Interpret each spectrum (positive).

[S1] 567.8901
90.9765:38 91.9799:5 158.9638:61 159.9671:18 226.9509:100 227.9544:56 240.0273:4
Reads as inorganic or metal-containing ion. Confidence 0.80. RT 1.8 min.

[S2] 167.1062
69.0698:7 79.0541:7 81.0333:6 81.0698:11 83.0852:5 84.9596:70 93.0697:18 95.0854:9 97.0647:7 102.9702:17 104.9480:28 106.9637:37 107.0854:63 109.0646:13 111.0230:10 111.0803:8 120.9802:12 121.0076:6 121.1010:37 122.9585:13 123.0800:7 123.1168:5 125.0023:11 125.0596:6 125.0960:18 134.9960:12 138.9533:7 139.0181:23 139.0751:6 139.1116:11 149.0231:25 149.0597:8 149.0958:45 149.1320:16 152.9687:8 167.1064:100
Mass differences fit H2O to 149.0958, C2H2O to 125.0960, CH2O2 to 121.1010, C2H4O2 to 107.0854. Composition C10H15O2+; not identified further. Another ion of the same compound would help confirm this. RT 3.8 min.

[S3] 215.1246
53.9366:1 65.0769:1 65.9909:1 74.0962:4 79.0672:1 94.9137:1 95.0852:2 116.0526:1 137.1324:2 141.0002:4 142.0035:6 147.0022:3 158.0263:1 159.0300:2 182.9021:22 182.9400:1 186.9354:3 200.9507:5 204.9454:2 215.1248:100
Small ions: 74.0962 C4H12N+. RT 1.9 min.

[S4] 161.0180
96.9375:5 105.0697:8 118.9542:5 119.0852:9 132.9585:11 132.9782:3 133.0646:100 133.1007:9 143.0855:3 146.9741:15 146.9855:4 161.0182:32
No confident match or formula. RT 1.9 min.

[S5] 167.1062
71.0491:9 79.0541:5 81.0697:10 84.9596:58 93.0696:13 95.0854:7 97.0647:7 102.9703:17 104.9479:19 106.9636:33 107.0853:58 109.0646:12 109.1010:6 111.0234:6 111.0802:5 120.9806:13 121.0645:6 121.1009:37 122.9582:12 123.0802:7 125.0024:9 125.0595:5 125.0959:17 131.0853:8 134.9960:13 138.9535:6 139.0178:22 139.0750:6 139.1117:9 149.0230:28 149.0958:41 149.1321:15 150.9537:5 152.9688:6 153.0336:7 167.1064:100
Mass differences fit H2O to 149.0958, C2H2O to 125.0959, CH2O2 to 121.1009, C2H4O2 to 107.0853. Composition C10H15O2+; not identified further. Another ion of the same compound would help confirm this. RT 0.8 min.

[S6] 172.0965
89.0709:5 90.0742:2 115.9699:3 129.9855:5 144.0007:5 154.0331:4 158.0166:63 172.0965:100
Tentative composition C8H14NO3+. Possibly formed in the source. RT 3.9 min.

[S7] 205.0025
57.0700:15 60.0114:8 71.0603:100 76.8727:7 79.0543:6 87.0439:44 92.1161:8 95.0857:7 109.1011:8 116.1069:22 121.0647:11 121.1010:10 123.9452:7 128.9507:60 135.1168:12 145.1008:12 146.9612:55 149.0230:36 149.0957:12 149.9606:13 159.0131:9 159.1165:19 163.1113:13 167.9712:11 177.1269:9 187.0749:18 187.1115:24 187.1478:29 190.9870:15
Probably not a sample metabolite as such: iron adduct ion, FeC5H11NO4+. Confidence 0.91. RT 3.1 min.

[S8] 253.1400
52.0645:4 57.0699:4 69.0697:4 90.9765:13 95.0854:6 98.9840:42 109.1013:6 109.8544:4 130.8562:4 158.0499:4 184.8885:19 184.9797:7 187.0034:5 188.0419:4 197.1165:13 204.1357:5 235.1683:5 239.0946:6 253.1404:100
Small ions: 109.1013 C8H13+, 95.0854 C7H11+, 69.0697 C5H9+, 57.0699 C4H9+. RT 1.8 min.

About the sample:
MS platform: Q Exactive HF
Sample metadata: method: LC-HRMS Q Exactive HF, positive mode; extract: solid-phase extraction (HLB disk), acetonitrile/water 10:90; material: river surface water; setting: river, Luxembourg monitoring
Data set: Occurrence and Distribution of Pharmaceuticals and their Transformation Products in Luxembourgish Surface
